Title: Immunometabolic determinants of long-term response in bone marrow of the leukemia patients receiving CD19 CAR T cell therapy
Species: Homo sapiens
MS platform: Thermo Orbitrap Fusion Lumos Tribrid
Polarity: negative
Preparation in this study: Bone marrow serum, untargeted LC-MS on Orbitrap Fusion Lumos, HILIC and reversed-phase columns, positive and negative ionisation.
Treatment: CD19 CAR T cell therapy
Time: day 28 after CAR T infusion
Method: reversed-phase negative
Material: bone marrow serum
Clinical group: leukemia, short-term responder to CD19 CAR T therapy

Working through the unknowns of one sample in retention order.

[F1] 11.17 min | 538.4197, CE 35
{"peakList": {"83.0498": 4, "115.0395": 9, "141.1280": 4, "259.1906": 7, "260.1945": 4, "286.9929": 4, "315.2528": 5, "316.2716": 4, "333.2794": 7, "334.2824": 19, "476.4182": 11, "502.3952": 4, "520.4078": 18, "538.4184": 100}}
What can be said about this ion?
Ion formula C32H57O6-; adduct and structure open. What was isolated is the M+1 isotope of that ion.

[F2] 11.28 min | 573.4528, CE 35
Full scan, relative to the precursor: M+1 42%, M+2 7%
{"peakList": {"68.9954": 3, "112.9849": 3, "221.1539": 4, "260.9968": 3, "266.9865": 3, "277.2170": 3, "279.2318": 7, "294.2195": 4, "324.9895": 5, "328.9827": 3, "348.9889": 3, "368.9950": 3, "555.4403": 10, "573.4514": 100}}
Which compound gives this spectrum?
Tentative composition C36H61O5-.

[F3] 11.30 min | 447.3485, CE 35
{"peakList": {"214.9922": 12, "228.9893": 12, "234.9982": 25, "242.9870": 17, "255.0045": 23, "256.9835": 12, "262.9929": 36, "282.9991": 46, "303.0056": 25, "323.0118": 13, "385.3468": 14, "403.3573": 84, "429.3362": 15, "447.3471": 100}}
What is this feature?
Ion formula C28H47O4-; adduct and structure open. Some main peaks are unassigned, so the spectrum may be mixed. The spectrum may be mixed.

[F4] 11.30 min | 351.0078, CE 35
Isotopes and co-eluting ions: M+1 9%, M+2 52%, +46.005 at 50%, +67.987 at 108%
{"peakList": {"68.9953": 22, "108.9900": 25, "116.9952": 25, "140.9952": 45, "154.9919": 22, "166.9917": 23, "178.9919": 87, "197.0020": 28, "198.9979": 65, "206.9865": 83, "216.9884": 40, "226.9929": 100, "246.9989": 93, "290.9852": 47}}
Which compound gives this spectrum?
Precursor loses C2H4O2 to 290.9852.

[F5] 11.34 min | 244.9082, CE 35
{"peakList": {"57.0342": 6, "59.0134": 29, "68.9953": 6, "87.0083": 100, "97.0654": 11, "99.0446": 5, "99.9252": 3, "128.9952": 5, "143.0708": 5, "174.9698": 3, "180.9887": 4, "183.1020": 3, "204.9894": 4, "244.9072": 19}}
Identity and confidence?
No confident match or formula. The spectrum may be mixed.

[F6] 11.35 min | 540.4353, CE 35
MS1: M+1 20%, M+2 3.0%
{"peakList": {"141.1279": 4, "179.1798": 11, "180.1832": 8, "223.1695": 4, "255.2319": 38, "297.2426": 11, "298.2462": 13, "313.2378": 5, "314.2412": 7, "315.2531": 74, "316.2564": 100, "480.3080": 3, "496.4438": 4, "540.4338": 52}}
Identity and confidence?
Ion C32H59O6-, likely [M-H]- of C32H60O6; structure open. What was isolated is the M+1 isotope of that ion.

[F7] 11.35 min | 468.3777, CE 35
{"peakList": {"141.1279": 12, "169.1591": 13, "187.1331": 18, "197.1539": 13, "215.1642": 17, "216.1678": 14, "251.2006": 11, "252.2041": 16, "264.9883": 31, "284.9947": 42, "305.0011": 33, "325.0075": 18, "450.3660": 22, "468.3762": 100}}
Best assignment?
Ion formula C28H51O5-; adduct and structure open. What was isolated is the M+1 isotope of that ion. The spectrum may be mixed.

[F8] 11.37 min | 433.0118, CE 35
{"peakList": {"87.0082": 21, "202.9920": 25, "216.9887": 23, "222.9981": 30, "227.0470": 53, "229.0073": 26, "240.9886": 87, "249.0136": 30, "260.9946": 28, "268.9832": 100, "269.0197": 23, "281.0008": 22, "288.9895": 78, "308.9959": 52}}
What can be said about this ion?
Likely metal adduct ion. The spectrum may be mixed.

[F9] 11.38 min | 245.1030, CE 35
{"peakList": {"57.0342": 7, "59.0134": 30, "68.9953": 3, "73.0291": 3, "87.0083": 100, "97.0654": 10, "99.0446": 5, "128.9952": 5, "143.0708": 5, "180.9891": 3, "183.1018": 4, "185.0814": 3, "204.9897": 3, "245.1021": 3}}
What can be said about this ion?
Ion C11H17O6-, likely [M-H]- of C11H18O6; structure open. The spectrum may be mixed.
Peaks:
  57.0342 C3H5O-
  59.0134 C2H3O2-
  87.0083 C3H3O3-
  97.0654 C6H9O-
  99.0446 C5H7O2-
  143.0708 C7H11O3-
  245.1021 precursor

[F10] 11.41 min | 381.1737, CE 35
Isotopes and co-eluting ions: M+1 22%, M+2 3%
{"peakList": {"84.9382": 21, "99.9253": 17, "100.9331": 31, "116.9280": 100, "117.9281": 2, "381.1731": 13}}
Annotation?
Likely chromium adduct ion: CrC18H33O5-.

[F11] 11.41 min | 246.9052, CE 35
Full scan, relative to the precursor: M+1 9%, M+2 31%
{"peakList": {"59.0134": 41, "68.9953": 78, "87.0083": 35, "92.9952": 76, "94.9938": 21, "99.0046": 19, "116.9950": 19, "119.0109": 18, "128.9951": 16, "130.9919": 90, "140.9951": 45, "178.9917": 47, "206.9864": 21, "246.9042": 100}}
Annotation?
Not annotated.

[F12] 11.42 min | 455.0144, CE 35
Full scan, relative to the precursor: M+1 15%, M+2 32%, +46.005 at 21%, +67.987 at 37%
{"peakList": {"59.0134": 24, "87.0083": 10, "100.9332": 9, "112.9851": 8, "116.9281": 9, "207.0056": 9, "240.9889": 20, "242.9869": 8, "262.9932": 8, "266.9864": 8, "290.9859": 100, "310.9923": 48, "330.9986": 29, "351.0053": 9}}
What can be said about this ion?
No annotation.

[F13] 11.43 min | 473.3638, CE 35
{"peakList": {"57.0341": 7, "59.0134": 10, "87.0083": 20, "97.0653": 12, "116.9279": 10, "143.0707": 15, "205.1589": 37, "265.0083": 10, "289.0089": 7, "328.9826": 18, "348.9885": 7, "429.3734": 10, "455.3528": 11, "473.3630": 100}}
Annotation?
Tentative composition C30H49O4-. The spectrum may be mixed.

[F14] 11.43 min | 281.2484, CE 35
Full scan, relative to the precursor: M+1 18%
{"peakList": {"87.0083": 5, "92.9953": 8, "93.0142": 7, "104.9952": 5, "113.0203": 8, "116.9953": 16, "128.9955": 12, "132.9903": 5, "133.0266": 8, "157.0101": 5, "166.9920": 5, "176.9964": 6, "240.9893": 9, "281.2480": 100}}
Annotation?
Tentative composition C18H33O2-. A better scan would help confirm this.

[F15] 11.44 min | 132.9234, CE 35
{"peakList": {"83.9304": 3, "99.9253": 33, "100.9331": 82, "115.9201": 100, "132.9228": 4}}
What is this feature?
Likely inorganic or metal-containing ion.

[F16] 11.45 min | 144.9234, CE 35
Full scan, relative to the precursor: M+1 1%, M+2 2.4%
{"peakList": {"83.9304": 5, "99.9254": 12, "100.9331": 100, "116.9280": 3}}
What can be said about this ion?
Likely inorganic or metal-containing ion.

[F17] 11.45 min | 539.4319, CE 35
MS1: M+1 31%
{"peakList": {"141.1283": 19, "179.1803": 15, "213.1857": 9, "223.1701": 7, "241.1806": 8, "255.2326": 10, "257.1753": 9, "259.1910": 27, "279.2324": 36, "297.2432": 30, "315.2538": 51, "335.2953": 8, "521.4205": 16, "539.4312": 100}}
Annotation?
Ion C32H59O6-, likely [M-H]- of C32H60O6; structure open.
Peaks:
  141.1283 C9H17O-
  179.1803 C13H23-
  213.1857 C13H25O2-
  223.1701 C14H23O2-
  241.1806 C14H25O3-
  257.1753 C14H25O4-
  259.1910 C14H27O4-
  279.2324 C18H31O2-
  539.4312 precursor

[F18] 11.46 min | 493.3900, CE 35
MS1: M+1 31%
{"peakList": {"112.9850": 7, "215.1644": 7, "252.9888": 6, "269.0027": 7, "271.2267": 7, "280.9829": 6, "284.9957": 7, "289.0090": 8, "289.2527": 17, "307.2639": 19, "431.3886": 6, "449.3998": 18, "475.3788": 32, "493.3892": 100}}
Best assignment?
Ion C30H53O5-, likely [M-H]- of C30H54O5; structure open.

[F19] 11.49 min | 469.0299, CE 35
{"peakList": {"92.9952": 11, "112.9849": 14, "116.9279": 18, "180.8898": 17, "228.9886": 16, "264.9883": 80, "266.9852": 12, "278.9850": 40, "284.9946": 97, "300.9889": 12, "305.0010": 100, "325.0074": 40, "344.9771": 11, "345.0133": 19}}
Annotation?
Likely metal adduct ion. The spectrum may be mixed.

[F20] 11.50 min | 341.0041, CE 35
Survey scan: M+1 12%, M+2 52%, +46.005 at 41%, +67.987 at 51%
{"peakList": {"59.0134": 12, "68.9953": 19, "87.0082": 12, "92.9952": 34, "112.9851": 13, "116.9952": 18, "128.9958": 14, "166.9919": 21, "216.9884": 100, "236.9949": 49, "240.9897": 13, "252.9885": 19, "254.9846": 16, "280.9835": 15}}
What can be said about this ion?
Unknown.

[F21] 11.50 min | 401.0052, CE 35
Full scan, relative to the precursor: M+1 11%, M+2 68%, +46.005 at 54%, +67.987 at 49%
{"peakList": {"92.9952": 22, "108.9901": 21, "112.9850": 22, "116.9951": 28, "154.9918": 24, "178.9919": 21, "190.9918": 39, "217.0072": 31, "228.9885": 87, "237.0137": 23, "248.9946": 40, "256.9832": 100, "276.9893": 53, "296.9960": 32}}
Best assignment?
Not annotated.

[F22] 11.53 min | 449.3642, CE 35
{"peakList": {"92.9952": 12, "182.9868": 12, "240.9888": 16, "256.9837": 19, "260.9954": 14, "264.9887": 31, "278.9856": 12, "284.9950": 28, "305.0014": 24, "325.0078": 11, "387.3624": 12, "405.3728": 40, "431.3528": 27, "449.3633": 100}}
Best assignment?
Tentatively the lipid FA 28:3;O2 (C28H50O4, [M-H]-). Some main peaks are unassigned, so the spectrum may be mixed. The spectrum may be mixed.

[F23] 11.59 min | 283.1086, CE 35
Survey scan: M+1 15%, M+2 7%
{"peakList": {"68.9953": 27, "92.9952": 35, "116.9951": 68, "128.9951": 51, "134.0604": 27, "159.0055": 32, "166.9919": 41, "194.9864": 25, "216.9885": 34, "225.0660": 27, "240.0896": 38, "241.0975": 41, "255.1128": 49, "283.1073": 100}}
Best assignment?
Precursor loses CO to 255.1128, C2H2O to 241.0975.

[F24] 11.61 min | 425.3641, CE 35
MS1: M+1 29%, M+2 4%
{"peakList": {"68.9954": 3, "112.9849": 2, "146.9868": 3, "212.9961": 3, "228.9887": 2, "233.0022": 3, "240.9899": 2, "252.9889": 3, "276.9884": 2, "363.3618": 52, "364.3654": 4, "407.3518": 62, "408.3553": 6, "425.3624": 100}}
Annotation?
Ion C26H49O4-, likely [M-H]- of C26H50O4; structure open. Likely class: Fatty Acyls.
Peaks:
  363.3618 C25H47O- (CH2O3 lost)
  407.3518 C26H47O3- (H2O lost)
  425.3624 precursor
Chance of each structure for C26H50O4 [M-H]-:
  Hexacosanedioate, O=C(O)CCCCCCCCCCCCCCCCCCCCCCCCC(=O)O, p=0.16
  something else, p=0.84

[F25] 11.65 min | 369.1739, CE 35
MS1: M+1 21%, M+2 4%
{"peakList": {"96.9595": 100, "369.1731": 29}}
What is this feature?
[M-H]- of C19H30O5S; best candidate, uncertain: epiandrosterone sulfate, CC12CCC3C(CCC4CC(OS(=O)(=O)O)CCC43C)C1CCC2=O. Likely class: Steroids and steroid derivatives. A better scan would help confirm this.
Peaks:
  96.9595 HO4S-
  369.1731 precursor
Chance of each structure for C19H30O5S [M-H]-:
  epiandrosterone sulfate, CC12CCC3C(CCC4CC(OS(=O)(=O)O)CCC43C)C1CCC2=O, p=0.60
  4-androsten-3beta,17beta-diol 17-sulfate, CC12CCC(O)C=C1CCC1C2CCC2(C)C(OS(=O)(=O)O)CCC12, p=0.06
  CC12CCCCC1=CCC1C2CCC2(C(O)OS(=O)(=O)O)CCCC12, p=0.05
  something else, p=0.29

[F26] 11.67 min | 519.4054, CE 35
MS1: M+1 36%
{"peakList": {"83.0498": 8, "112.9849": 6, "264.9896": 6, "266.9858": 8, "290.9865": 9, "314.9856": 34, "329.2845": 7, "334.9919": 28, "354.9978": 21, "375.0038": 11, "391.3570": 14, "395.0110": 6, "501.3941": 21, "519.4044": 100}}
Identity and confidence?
Tentative composition C32H55O5-.

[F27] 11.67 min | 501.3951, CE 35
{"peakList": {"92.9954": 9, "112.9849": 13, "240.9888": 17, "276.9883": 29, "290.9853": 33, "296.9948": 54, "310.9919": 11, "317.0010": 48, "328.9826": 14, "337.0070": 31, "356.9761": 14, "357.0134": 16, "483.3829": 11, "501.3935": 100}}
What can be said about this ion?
Tentative composition C32H53O4-. Some main peaks are unassigned, so the spectrum may be mixed. The spectrum may be mixed.

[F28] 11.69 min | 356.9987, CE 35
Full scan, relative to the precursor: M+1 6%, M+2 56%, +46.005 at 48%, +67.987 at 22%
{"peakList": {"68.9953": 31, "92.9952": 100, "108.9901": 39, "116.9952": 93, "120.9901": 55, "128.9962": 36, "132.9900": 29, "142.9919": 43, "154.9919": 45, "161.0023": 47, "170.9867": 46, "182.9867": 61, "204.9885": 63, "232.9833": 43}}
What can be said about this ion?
Unknown.

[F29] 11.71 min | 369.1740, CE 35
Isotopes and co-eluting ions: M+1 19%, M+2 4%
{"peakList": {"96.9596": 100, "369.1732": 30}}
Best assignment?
[M-H]- of C19H30O5S, probably epiandrosterone sulfate, CC12CCC3C(CCC4CC(OS(=O)(=O)O)CCC43C)C1CCC2=O.
Peaks:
  96.9596 HO4S- hydrogen sulfate
  369.1732 precursor
Chance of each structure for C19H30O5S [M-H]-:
  epiandrosterone sulfate, CC12CCC3C(CCC4CC(OS(=O)(=O)O)CCC43C)C1CCC2=O, p=0.78
  4-androsten-3beta,17beta-diol 17-sulfate, CC12CCC(O)C=C1CCC1C2CCC2(C)C(OS(=O)(=O)O)CCC12, p=0.05
  something else, p=0.17
